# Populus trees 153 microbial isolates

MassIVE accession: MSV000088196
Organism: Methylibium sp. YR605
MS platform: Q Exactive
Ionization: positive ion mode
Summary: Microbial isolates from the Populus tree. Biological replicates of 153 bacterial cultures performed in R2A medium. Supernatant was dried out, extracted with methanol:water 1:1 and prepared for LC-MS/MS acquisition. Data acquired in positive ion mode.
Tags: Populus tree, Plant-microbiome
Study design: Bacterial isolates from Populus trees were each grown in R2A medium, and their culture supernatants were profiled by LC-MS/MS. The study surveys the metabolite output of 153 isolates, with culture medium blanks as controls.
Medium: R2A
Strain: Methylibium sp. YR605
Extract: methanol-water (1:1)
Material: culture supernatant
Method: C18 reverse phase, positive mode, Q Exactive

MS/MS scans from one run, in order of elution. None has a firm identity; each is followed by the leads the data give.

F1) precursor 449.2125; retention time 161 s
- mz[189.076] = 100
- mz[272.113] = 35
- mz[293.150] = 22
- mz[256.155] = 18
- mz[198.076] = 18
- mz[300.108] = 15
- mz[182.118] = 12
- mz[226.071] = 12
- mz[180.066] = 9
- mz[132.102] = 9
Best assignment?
Tentative composition C19H33N2O10+. This scan alone may not settle the call.
Annotated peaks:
  m/z 132.102 C6H14NO2+
  m/z 180.066 C9H10NO3+
  m/z 182.118 C10H16NO2+
  m/z 189.076 C8H13O5+
  m/z 198.076 C9H12NO4+
  m/z 226.071 C10H12NO5+
  m/z 256.155 C13H22NO4+
  m/z 272.113 C12H18NO6+
  m/z 300.108 C13H18NO7+

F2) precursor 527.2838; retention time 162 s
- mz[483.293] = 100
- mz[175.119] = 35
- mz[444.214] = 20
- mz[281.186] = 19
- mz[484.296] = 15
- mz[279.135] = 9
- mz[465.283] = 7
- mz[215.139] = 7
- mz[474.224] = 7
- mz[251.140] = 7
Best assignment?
Precursor loses CO2 to 483.293. No formula scored well. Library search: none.

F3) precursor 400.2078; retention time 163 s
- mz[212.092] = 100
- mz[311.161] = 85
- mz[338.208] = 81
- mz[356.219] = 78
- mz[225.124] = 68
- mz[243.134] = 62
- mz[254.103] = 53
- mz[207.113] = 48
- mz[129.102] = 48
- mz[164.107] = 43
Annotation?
Tentative composition C18H30N3O7+.
Annotated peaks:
  m/z 164.107 C10H14NO+
  m/z 207.113 C11H15N2O2+
  m/z 212.092 C10H14NO4+
  m/z 225.124 C11H17N2O3+
  m/z 243.134 C11H19N2O4+
  m/z 254.103 C12H16NO5+
  m/z 311.161 C15H23N2O5+ (loss of C3H7NO2)
  m/z 338.208 C17H28N3O4+ (loss of CH2O3)
  m/z 356.219 C17H30N3O5+ (loss of CO2)

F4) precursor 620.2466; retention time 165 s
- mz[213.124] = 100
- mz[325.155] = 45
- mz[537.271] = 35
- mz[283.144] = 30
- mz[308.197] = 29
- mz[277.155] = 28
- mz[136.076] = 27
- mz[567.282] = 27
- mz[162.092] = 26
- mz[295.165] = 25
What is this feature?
Fragments with one fitting formula: 136.076 C8H10NO+. Commonly read as 136.076 (tyrosine immonium), though other structures fit. No formula scored well. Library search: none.

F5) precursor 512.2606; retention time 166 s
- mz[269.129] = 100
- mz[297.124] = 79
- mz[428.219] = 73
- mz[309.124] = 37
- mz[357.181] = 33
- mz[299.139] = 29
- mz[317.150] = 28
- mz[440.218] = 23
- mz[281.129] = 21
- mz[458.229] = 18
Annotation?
Precursor loses 3 H2O to 458.229. No formula scored well. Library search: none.

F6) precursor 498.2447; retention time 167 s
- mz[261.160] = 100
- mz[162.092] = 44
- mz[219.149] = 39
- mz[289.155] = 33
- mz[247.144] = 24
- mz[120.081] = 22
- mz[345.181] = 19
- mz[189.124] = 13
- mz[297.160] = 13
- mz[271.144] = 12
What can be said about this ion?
Ion C23H36N3O9+, likely [M+H]+ of C23H35N3O9; structure open.
Annotated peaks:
  m/z 162.092 C10H12NO+
  m/z 189.124 C8H17N2O3+
  m/z 219.149 C13H19N2O+
  m/z 247.144 C14H19N2O2+
  m/z 261.160 C15H21N2O2+
  m/z 271.144 C16H19N2O2+
  m/z 289.155 C16H21N2O3+
  m/z 345.181 C19H25N2O4+

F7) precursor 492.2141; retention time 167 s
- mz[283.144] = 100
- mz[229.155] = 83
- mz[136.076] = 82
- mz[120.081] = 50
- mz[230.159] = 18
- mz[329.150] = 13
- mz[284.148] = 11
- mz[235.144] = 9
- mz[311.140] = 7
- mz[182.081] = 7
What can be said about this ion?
Tentatively Tyr-Phe-Tyr, NC(Cc1ccc(O)cc1)C(=O)NC(Cc1ccccc1)C(=O)NC(Cc1ccc(O)cc1)C(=O)O or a related isomer (C27H29N3O6, [M+H]+). Likely class: Polypeptides.
Chance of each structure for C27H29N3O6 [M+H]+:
  Tyr-Phe-Tyr, NC(Cc1ccc(O)cc1)C(=O)NC(Cc1ccccc1)C(=O)NC(Cc1ccc(O)cc1)C(=O)O (0.27)
  Phe-Tyr-Tyr, NC(Cc1ccccc1)C(=O)NC(Cc1ccc(O)cc1)C(=O)NC(Cc1ccc(O)cc1)C(=O)O (0.09)
  not listed (0.64)
Annotated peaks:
  m/z 136.076 C8H10NO+
  m/z 182.081 C9H12NO3+
  m/z 229.155 C11H21N2O3+
  m/z 235.144 C13H19N2O2+
  m/z 283.144 C17H19N2O2+
  m/z 311.140 C18H19N2O3+
  m/z 329.150 C18H21N2O4+

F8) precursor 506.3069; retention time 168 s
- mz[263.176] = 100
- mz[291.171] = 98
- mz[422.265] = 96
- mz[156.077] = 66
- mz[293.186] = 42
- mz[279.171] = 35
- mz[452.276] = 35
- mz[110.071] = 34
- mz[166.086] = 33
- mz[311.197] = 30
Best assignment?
Precursor loses 3 H2O to 452.276. Fragments with one fitting formula: 156.077 C6H10N3O2+, 110.071 C5H8N3+. Commonly read as 110.071 (histidine immonium), though other structures fit. No formula scored well. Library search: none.
